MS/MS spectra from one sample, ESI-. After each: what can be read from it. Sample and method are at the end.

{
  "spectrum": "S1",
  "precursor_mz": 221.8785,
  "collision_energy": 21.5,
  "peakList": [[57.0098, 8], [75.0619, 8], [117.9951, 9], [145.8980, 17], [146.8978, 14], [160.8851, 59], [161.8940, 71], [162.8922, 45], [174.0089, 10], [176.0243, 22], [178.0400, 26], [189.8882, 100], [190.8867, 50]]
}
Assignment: Reads as inorganic or metal-containing ion. Confidence 0.80. Retention 1396 s.

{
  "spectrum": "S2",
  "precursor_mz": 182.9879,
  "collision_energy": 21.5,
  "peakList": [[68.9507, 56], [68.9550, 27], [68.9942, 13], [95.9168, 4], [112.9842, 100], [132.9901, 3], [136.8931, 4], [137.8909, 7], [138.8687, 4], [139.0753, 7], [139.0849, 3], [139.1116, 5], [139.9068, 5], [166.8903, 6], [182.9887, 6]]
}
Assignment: Reads as inorganic or metal-containing ion. Confidence 0.80. Retention 1397 s.

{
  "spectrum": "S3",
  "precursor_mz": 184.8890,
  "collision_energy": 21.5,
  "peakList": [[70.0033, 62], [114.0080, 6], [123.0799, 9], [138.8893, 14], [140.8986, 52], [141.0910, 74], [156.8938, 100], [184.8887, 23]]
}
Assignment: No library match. No formula scored well. Mass differences fit CO to 156.8938, CO2 to 140.8986. The spectrum may be mixed. Retention 1397 s.

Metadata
Organism or sample type: Solanum lycopersicum
Mass spectrometer: Thermo Q Exactive Plus Orbitrap
Treatment: hypoxia (48 h waterlogging)
Material: roots
Extract: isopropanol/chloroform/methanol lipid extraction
Method: C30 reversed phase, negative mode
Strain: Moneymaker
Title: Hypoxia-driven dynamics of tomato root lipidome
